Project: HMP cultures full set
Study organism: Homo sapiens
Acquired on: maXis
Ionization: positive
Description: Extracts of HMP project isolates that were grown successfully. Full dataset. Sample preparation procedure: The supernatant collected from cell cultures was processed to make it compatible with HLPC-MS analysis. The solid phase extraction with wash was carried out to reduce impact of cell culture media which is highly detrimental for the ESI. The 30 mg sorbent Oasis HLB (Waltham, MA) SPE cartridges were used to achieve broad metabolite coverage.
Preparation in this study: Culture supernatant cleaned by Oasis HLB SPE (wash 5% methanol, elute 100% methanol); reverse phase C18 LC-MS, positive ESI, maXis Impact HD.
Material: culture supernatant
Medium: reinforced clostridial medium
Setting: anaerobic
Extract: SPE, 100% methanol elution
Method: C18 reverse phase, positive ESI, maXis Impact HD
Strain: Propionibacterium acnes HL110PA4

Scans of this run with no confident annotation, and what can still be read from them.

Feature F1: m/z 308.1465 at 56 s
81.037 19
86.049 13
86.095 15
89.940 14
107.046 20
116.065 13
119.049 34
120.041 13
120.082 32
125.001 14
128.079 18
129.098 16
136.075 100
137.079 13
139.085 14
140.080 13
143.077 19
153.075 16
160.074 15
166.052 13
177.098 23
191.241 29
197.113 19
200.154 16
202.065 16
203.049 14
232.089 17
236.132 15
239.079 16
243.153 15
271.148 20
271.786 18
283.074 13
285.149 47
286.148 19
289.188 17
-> Tentative composition C16H22NO5+. A better scan would help confirm this. Some main peaks are unassigned, so the spectrum may be mixed.

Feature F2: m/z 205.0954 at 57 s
86.097 2
99.056 2
101.021 2
115.052 5
117.063 4
118.064 9 C8H8N+ (piece *c1c[nH]c2ccccc12)
120.079 3
128.055 2
128.103 2
132.087 3
137.020 2
140.036 1
142.067 2
143.070 3
144.072 4
145.079 1
146.057 27
147.062 3
151.028 2
154.036 2
155.079 3
156.052 2
156.081 3
157.086 2
159.090 11
160.063 2
160.083 5
163.046 1
175.990 2
178.974 1
188.004 2
188.069 100 C11H10NO2+ loss of NH3
189.071 10
197.087 1
201.014 2
205.095 8 C11H13N2O2+ (precursor)
-> Likely Tryptophan, NC(Cc1c[nH]c2ccccc12)C(=O)O (C11H12N2O2, [M+H]+). A better scan would help confirm this. Confidence 0.87.
Possible structures for C11H12N2O2 [M+H]+ (probability): Tryptophan, NC(Cc1c[nH]c2ccccc12)C(=O)O 0.87; something else 0.13

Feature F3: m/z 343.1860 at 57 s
84.042 3
84.081 7 C5H10N+
84.942 3
86.089 5
97.026 3
98.056 3
113.067 3
120.081 4 C8H10N+
127.084 8
130.064 40 C9H8N+
132.078 5
136.073 5
142.068 4
144.078 7
153.064 17 C7H9N2O2+
155.079 21 C5H9N5O+•
157.078 8
157.104 3
158.955 3
169.064 5 C12H9O+
170.060 7 C11H8NO+
173.986 3
184.109 4 C8H14N3O2+
194.132 3
240.121 3
256.138 3
266.127 3 C16H16N3O+ loss of CH7N3O
284.133 25
285.137 9
296.063 4
302.158 3
326.161 10 C17H20N5O2+ loss of NH3
327.162 3
329.186 3
337.154 4
343.186 100 C17H23N6O2+ (precursor)
-> Tentatively NC(N)=NCCCC1NC(=O)C(Cc2c[nH]c3ccccc23)NC1=O or a related isomer (C17H22N6O2, [M+H]+). Likely class: Indoles and derivatives. A better scan would help confirm this. Confidence 0.53.
Possible structures for C17H22N6O2 [M+H]+ (probability): NC(N)=NCCCC1NC(=O)C(Cc2c[nH]c3ccccc23)NC1=O 0.53; something else 0.47

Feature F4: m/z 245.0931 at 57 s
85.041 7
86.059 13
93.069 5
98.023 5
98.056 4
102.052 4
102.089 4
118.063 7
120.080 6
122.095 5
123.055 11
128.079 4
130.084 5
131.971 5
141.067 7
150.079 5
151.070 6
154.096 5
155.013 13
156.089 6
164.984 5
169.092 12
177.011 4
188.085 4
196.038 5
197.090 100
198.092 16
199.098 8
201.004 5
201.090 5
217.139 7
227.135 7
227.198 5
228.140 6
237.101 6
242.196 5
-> Precursor loses CH4S to 197.090. By mass alone: 93.069 C7H9+, 86.059 C4H8NO+. No confident formula. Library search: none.

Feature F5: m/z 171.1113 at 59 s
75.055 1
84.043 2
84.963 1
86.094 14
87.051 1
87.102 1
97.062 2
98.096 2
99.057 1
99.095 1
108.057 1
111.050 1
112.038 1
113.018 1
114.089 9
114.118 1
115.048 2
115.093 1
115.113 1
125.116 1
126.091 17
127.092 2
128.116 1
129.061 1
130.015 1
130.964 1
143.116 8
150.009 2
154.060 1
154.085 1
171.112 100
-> The ion is C8H15N2O2+. A better scan would help confirm this.

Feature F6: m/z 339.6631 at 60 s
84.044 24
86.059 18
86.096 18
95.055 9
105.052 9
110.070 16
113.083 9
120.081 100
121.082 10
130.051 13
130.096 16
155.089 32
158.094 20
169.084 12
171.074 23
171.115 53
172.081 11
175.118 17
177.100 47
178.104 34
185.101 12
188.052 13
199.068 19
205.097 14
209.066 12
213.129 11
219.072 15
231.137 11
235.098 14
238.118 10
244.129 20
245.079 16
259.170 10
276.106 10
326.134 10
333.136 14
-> By mass alone: 120.081 C8H10N+, 86.096 C5H12N+, 86.059 C4H8NO+, 84.044 C4H6NO+. Commonly read as 120.081 (phenylalanine immonium), 86.096 (leucine or isoleucine immonium), 84.044 (glutamate or glutamine fragment), though other structures fit. No confident formula. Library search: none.

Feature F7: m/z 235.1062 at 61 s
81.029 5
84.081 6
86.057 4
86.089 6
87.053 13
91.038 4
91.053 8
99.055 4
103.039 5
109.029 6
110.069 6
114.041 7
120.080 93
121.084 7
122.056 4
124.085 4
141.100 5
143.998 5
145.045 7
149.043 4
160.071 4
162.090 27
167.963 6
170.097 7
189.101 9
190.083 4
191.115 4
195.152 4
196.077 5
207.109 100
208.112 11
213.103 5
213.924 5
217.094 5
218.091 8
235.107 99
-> The ion is C12H15N2O3+. A better scan would help confirm this.

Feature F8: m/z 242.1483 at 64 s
84.044 11 C4H6NO+
84.080 3
86.059 4 C4H8NO+
86.094 23
91.052 3
99.090 4
120.086 5
123.092 6 C7H11N2+
127.110 3
130.062 4
141.050 3
141.068 3
141.095 9
143.038 6
153.103 5 C8H13N2O+ loss of C3H7NO2
159.083 4
161.059 6
164.069 4
173.004 3
178.134 3
190.005 3
196.057 3
197.126 36 C10H17N2O2+ loss of CH3NO
198.013 4
198.133 3
207.140 3
212.941 5
215.088 7
223.100 5
223.958 4
225.089 6
225.121 100 C11H17N2O3+ loss of NH3
226.132 14
227.133 3
232.163 5
239.119 4
-> C11H20N3O3+; most likely C11H19N3O3 as [M+H]+. No structure assigned. A better scan would help confirm this. Confidence 0.77.

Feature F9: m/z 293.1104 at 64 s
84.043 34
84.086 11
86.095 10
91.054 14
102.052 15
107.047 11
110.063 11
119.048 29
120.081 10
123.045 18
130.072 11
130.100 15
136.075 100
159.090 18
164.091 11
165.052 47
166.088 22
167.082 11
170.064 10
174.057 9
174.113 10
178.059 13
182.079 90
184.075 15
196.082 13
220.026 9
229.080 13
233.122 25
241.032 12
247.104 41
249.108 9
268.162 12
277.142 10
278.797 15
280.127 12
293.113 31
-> Precursor loses CH2O2 to 247.104. By mass alone: 123.045 C7H7O2+, 120.081 C8H10N+, 91.054 C7H7+. No confident formula. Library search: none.

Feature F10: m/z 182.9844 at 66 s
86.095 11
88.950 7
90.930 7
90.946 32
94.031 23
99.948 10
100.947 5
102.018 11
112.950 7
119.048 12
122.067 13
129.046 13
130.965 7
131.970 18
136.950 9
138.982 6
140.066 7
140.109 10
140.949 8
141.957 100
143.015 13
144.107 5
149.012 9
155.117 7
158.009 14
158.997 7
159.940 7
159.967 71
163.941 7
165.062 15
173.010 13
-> Reads as inorganic or metal-containing ion. A better scan would help confirm this. Confidence 0.75.

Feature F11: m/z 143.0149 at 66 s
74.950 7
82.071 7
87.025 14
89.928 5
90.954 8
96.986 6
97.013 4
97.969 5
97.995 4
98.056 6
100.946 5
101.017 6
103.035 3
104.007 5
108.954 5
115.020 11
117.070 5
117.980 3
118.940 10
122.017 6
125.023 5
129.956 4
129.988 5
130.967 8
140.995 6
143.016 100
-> Tentative composition C6H7O2S+. A better scan would help confirm this.

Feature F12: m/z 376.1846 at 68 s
116.068 28
127.086 8 C6H11N2O+
136.073 39
137.069 11
138.107 10
147.042 9
155.076 15
156.076 10 C6H10N3O2+
167.056 7
170.072 9
172.095 9
196.095 8 C10H14NO3+
197.083 8
204.025 8
207.039 7 C9H7N2O4+
215.100 8
233.127 100 C13H17N2O2+
238.117 9 C11H16N3O3+
241.153 9 C12H21N2O3+
244.111 9 C18H14N+
259.043 8
261.120 59
261.152 8
262.114 8
265.106 8 C14H17O5+
279.004 8
279.133 26 C14H19N2O4+ loss of C5H7NO
284.113 8
318.126 8
323.121 10
331.042 9
331.116 9
359.862 9
360.694 8
372.219 8
374.181 8
-> Tentatively Pro-Tyr-Pro, O=C(NC(Cc1ccc(O)cc1)C(=O)N1CCCC1C(=O)O)C1CCCN1 or a related isomer (C19H25N3O5, [M+H]+). A better scan would help confirm this. Confidence 0.54.
Possible structures for C19H25N3O5 [M+H]+ (probability): Pro-Tyr-Pro, O=C(NC(Cc1ccc(O)cc1)C(=O)N1CCCC1C(=O)O)C1CCCN1 0.54; Tyr-Pro-Pro, NC(Cc1ccc(O)cc1)C(=O)N1CCCC1C(=O)N1CCCC1C(=O)O 0.03; something else 0.43

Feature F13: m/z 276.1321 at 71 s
84.041 12 C2H7NNaO+
84.080 12 C5H10N+
93.068 11
99.078 11
99.982 12
112.087 13 C5H10N3+
120.079 71 C6H11NNa+
121.084 9
126.082 13
128.066 13
130.051 11 C8H6N2+•
136.062 11 C7H8N2O+•
148.072 10
149.027 10
156.081 9 C11H10N+
161.009 15
166.056 15
170.953 9
175.088 9
176.108 13 C11H14NO+
178.061 9
182.116 16 C10H16NO2+ loss of C2H3N2NaO
183.151 11
185.103 14 C10H14N2Na+ loss of C2H5NO3
186.093 21
187.097 19 C10H14NNaO+•
191.090 13
200.081 10
216.130 10
231.109 100 C11H16N2NaO2+ loss of CH3NO
232.117 16 C11H17N2NaO2+•
251.134 9
258.125 9
259.104 96 C12H16N2NaO3+ loss of NH3
260.105 23
276.131 11 C12H19N3NaO3+ (precursor)
-> Tentative composition C12H19N3NaO3+. Confidence 0.57.

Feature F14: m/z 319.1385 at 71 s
80.047 11
86.085 6
103.053 7
110.069 26
120.077 13 C3H10N3O2+
122.058 100
123.057 8
127.053 9 C10H7+
132.079 9
143.120 6
144.105 6
147.116 5 C11H15+
156.077 14 C6H10N3O2+
158.064 9
159.005 5
164.068 22 C7H8N4O+•
168.085 8
172.088 13
185.093 6
187.091 6
213.118 12
214.096 13 C12H12N3O+
220.876 5
231.124 39 C12H15N4O+ loss of C3H4O3
233.132 6
235.242 7
237.125 9
247.137 5
259.076 5
259.114 6
273.134 24 C14H17N4O2+ loss of CH2O2
277.128 40 C13H17N4O3+ loss of C2H2O
278.137 11 C13H18N4O3+•
301.117 8
317.174 9
319.140 40 C15H19N4O4+ (precursor)
-> C15H19N4O4+; most likely C15H18N4O4 as [M+H]+. No structure assigned. Likely class: Carboxylic acids and derivatives. Confidence 0.85.
Possible structures for C15H18N4O4 [M+H]+ (probability): CC(=O)c1cccn1CCC(=O)NC(Cc1cnc[nH]1)C(=O)O (in silico) 0.17; something else 0.83

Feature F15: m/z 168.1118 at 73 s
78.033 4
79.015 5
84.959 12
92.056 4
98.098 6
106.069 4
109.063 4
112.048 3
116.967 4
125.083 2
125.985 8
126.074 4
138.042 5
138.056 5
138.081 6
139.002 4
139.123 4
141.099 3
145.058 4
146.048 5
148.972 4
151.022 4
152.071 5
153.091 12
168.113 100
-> Tentative composition C8H14N3O+. A better scan would help confirm this.

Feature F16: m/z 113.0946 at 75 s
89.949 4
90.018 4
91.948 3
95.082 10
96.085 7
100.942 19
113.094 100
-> Tentative composition C7H13O+.
